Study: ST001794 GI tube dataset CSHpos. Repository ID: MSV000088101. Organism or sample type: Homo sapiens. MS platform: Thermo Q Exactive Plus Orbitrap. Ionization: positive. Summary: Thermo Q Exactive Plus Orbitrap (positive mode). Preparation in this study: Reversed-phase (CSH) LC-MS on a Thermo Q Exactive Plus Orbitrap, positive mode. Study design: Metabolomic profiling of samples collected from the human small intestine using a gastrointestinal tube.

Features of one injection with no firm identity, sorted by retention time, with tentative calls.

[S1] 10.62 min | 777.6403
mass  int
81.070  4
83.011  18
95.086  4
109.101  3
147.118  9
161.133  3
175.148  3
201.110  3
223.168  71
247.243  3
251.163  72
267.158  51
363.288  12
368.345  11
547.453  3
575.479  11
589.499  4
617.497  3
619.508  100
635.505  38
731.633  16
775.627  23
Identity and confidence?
Mass differences fit CH2O2 to 731.633. Fragments with one fitting formula: 147.118 C11H15+.

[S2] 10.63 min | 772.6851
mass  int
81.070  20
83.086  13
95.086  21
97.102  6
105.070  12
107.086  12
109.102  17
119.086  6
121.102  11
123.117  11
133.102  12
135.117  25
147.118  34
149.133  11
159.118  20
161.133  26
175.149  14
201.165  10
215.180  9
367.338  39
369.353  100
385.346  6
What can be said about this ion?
Fragments with one fitting formula: 161.133 C12H17+, 147.118 C11H15+, 135.117 C10H15+, 109.102 C8H13+, 107.086 C8H11+, 95.086 C7H11+, 83.086 C6H11+, 81.070 C6H9+.

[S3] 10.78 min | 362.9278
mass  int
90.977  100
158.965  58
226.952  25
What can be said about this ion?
Likely inorganic or metal-containing ion.
